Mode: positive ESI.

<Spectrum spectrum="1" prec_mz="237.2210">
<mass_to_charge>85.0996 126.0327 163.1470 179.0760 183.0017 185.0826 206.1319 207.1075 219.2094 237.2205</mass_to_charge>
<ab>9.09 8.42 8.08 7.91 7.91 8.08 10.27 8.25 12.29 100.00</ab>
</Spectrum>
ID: Best ion formula, uncertain: C16H29O+. Observed at 568 s.

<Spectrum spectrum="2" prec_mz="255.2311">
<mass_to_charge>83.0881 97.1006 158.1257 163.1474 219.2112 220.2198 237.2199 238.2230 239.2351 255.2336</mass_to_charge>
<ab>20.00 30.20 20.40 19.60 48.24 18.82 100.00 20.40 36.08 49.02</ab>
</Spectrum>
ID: The ion is C16H31O2+. Observed at 570 s.

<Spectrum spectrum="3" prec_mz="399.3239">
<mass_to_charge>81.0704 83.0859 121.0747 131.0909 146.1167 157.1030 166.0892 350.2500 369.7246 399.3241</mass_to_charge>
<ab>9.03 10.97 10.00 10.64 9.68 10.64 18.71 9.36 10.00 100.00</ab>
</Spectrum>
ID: Best ion formula, uncertain: C27H43O2+. A better scan would help confirm this. Observed at 571 s.

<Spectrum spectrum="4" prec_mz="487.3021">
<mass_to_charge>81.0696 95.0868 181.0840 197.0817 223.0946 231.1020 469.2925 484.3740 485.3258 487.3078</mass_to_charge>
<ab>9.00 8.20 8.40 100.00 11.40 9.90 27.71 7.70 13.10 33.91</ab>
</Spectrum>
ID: Best ion formula, uncertain: C27H44NaO6+. Estimated probability 0.64. Observed at 575 s.
Peak assignments: 81.0696 C6H9+ | 95.0868 C7H11+ | 181.0840 C8H14NaO3+ | 197.0817 C10H13O4+ | 223.0946 C10H16NaO4+ | 231.1020 C14H15O3+ | 469.2925 C27H42NaO5+ loss of H2O | 487.3078 C27H44NaO6+ precursor

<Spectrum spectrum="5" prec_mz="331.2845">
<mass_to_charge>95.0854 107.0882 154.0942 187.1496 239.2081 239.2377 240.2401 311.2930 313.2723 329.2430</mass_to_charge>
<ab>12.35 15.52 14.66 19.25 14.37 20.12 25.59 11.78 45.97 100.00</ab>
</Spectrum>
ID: Best ion formula, uncertain: C19H39O4+. Some main peaks are unassigned, so the spectrum may be mixed. Observed at 575 s.

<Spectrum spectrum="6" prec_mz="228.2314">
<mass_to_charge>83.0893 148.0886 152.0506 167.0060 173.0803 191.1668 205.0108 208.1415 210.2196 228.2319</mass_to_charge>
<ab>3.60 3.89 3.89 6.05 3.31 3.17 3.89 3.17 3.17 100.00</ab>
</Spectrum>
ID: Best ion formula, uncertain: C14H30NO+. A better scan would help confirm this. Observed at 576 s.

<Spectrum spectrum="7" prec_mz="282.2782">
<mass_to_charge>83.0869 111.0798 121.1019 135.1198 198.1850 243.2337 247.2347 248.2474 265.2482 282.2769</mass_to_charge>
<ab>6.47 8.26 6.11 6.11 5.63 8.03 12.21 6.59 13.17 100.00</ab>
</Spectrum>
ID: No confident formula. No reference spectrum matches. Observed at 577 s.

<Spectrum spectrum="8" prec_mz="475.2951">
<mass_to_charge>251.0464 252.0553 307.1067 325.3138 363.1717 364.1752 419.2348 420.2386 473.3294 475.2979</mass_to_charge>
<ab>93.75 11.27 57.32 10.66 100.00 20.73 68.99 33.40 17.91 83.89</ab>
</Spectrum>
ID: Tentatively bis(2,4-ditert-butylphenyl) hydrogen phosphate, CC(C)(C)c1ccc(OP(=O)(O)Oc2ccc(C(C)(C)C)cc2C(C)(C)C)c(C(C)(C)C)c1 (C28H43O4P, [M+H]+). A better scan would help confirm this. Estimated probability 0.52. Observed at 579 s.
Peak assignments: 251.0464 C12H12O4P+ | 252.0553 C12H13O4P+• | 363.1717 C20H28O4P+ | 419.2348 C24H36O4P+ loss of C4H8 | 475.2979 C28H44O4P+ precursor
Chance of each structure for C28H43O4P [M+H]+: bis(2,4-ditert-butylphenyl) hydrogen phosphate, CC(C)(C)c1ccc(OP(=O)(O)Oc2ccc(C(C)(C)C)cc2C(C)(C)C)c(C(C)(C)C)c1: 0.52 | bis(3,5-ditert-butylphenyl) hydrogen phosphate, CC(C)(C)c1cc(OP(=O)(O)Oc2cc(C(C)(C)C)cc(C(C)(C)C)c2)cc(C(C)(C)C)c1: 0.03 | not listed: 0.45

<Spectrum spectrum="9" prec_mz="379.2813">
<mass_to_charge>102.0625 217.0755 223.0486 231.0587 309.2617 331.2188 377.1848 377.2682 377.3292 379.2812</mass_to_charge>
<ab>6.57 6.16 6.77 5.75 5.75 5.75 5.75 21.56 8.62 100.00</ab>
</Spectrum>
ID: Best ion formula, uncertain: C21H40NaO4+. This ion alone may not settle the call. Observed at 581 s.

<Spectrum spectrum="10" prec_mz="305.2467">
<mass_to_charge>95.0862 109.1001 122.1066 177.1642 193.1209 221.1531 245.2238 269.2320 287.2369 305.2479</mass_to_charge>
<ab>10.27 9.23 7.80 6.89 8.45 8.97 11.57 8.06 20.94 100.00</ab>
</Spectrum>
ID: The ion is C20H33O2+. Observed at 582 s.

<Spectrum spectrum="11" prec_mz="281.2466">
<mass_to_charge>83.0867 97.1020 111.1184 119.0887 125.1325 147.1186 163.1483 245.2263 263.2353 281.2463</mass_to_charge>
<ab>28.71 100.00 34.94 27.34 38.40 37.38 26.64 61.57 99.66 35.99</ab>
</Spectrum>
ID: A weak lead: FA 18:2, C18H32O2, [M+H]+. Observed at 588 s.

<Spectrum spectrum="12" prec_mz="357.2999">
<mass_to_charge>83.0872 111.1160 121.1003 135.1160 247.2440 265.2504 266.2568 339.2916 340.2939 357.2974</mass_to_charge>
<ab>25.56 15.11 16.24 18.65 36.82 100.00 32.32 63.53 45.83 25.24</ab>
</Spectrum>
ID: The ion is C21H41O4+. A better scan would help confirm this. Observed at 588 s.

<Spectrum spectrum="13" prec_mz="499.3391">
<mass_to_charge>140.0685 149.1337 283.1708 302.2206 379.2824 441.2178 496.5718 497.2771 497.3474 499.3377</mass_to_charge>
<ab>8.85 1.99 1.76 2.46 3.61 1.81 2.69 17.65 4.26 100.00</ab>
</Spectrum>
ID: Low-mass fragments fit 149.1337 C11H17+. No confident formula. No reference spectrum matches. Observed at 588 s.

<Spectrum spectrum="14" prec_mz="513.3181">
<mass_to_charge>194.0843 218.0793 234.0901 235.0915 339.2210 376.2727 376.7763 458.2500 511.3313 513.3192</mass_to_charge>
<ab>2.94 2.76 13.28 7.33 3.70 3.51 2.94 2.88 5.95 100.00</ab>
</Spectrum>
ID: Best ion formula, uncertain: C29H46NaO6+. A better scan would help confirm this. Observed at 589 s.

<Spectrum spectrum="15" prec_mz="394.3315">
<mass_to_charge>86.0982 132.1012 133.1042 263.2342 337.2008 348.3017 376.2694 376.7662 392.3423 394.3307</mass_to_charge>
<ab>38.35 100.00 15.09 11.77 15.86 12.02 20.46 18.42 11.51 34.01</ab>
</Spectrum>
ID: The ion is C24H44NO3+. Observed at 589 s.

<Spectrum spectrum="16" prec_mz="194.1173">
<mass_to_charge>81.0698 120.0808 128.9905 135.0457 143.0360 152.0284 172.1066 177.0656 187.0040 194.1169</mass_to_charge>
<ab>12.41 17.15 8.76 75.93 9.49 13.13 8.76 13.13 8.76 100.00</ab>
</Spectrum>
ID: C11H16NO2+; most likely C11H15NO2 as [M+H]+. No structure assigned. Observed at 594 s.

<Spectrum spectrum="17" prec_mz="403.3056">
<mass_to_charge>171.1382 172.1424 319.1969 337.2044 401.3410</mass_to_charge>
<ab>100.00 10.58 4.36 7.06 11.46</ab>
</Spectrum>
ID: Tentatively Triethylene glycol bis(2-ethylhexanoate), CCCCC(CC)C(=O)OCCOCCOCCOC(=O)C(CC)CCCC (C22H42O6, [M+H]+). Estimated probability 0.64. Observed at 597 s.
Peak assignments: 171.1382 C10H19O2+
Chance of each structure for C22H42O6 [M+H]+: Triethylene glycol bis(2-ethylhexanoate), CCCCC(CC)C(=O)OCCOCCOCCOC(=O)C(CC)CCCC: 0.64 | not listed: 0.36

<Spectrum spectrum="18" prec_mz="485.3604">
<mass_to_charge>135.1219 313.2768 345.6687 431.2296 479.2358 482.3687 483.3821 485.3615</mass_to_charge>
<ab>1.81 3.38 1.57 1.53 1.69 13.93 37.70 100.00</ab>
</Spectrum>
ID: Best ion formula, uncertain: C29H50NaO4+. This ion alone may not settle the call. Observed at 601 s.

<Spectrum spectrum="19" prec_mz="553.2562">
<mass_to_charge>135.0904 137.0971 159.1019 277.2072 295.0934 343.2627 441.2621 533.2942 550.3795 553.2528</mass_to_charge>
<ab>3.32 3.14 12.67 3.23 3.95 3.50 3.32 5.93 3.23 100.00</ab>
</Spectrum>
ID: Low-mass fragments fit 137.0971 C9H13O+. No confident formula. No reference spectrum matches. Observed at 601 s.

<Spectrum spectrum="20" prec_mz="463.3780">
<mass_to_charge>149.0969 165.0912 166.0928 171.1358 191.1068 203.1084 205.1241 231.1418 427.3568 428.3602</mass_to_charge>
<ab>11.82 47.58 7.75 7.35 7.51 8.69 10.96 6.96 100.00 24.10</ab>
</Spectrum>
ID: [M+H]+ of C29H50O4; a weak lead is Cc1c(C)c2c(c(C)c1O)CCC(C)(CCCC(C)CCCC(C)(O)CCCC(C)(C)O)O2 or something close to it. Likely class: Prenol lipids. Estimated probability 0.51. Observed at 602 s.
Peak assignments: 149.0969 C10H13O+ | 165.0912 C10H13O2+ | 191.1068 C12H15O2+ | 203.1084 C13H15O2+ | 205.1241 C13H17O2+ | 427.3568 C29H47O2+ loss of 2 H2O
Chance of each structure for C29H50O4 [M+H]+: Cc1c(C)c2c(c(C)c1O)CCC(C)(CCCC(C)CCCC(C)(O)CCCC(C)(C)O)O2: 0.37 | CC1=C(C)C(=O)C(CCC(C)(O)CCCC(C)CCCC(C)CCCC(C)(C)O)=C(C)C1=O: 0.10 | Cc1c(C)c2c(c(C)c1O)CCC(C)(CCCC(C)CC(O)CC(C)CCCC(C)(C)O)O2: 0.09 | Cc1c(C)c2c(c(C)c1O)CC(O)C(C)(CCCC(C)CCCC(C)CCCC(C)CO)O2 (in silico): 0.04 | not listed: 0.40

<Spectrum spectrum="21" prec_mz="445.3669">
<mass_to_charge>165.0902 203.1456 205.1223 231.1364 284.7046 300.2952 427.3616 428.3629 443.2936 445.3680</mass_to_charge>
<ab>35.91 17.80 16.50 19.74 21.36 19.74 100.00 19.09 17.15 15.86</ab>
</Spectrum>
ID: Best ion formula, uncertain: C29H49O3+. Observed at 604 s.

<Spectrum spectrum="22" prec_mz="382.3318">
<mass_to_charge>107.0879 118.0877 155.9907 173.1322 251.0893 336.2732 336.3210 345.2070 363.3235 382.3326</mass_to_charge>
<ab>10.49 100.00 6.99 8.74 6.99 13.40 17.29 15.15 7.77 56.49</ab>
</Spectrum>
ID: The ion is C23H44NO3+. Observed at 606 s.

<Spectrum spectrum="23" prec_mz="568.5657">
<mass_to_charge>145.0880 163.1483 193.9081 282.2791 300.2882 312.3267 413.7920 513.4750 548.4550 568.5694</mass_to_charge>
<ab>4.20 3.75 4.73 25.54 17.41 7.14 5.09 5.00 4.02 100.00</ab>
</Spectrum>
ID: The ion is C36H74NO3+. Observed at 607 s.

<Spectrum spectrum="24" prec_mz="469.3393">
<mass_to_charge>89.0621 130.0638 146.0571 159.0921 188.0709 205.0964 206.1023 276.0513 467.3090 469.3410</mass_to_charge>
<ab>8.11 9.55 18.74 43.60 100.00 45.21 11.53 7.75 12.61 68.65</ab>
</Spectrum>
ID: Probably FA 18:1 amide of tryptophan, C29H44N2O3, as [M+H]+. Estimated probability 0.75. Observed at 609 s.
Peak assignments: 159.0921 C10H11N2+ | 188.0709 C11H10NO2+ | 469.3410 C29H45N2O3+ precursor

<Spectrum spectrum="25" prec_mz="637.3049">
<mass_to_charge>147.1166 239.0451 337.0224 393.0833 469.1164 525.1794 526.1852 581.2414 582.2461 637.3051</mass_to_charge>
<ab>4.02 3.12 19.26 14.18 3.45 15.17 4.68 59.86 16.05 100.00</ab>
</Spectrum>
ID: Best ion formula, uncertain: C33H51O8P2+. Estimated probability 0.58. Observed at 611 s.
Peak assignments: 147.1166 C11H15+ | 239.0451 C4H17O7P2+ | 469.1164 C21H27O8P2+ | 525.1794 C25H35O8P2+ | 581.2414 C29H43O8P2+ loss of C4H8 | 637.3051 C33H51O8P2+ precursor

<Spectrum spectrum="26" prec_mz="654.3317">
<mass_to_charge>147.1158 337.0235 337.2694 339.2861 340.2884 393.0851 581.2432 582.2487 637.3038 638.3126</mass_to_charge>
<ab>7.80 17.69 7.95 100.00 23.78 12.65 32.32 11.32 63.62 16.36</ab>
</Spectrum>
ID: Best ion formula, uncertain: C33H54NO8P2+. Estimated probability 0.66. Observed at 614 s.
Peak assignments: 337.0235 C11H15O8P2+ | 393.0851 C15H23O8P2+ | 581.2432 C29H43O8P2+ loss of C4H11N | 637.3038 C33H51O8P2+ loss of NH3 | 638.3126 C33H52O8P2+•
Chance of each structure for C33H50O8P2 [M+NH4]+: CC(C)(C)c1ccc(OP2(=O)OCC3(CO2)COP(=O)(Oc2ccc(C(C)(C)C)cc2C(C)(C)C)OC3)c(C(C)(C)C)c1: 0.27 | CC(C)(C)c1cccc(C(C)(C)C)c1OP1(=O)OCC2(CO1)COP(=O)(Oc1c(C(C)(C)C)cccc1C(C)(C)C)OC2 (in silico): 0.03 | not listed: 0.70

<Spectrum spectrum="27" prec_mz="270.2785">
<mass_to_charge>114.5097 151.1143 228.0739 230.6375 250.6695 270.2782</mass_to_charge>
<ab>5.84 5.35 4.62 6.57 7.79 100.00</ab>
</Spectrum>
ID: Best ion formula, uncertain: C17H36NO+. A better scan would help confirm this. Observed at 615 s.

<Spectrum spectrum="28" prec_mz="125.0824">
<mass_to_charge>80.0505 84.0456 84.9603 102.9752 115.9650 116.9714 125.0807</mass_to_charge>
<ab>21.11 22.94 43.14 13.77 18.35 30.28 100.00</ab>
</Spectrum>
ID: Best ion formula, uncertain: C5H9N4+. A better scan would help confirm this. Observed at 617 s.

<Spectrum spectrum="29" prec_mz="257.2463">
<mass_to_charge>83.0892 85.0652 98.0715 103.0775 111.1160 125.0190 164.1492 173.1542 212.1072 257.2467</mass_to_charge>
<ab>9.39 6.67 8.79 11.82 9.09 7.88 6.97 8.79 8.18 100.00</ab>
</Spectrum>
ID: The ion is C16H33O2+. A better scan would help confirm this. Observed at 618 s.

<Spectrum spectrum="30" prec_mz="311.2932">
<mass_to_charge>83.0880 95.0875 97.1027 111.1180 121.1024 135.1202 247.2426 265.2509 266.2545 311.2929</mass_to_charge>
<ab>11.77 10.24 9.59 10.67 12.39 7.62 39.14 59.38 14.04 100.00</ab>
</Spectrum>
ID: Low-mass fragments fit 111.1180 C8H15+. No confident formula. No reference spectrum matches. Observed at 618 s.

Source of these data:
Source: Mus musculus
Mass spectrometer: maXis
Preparation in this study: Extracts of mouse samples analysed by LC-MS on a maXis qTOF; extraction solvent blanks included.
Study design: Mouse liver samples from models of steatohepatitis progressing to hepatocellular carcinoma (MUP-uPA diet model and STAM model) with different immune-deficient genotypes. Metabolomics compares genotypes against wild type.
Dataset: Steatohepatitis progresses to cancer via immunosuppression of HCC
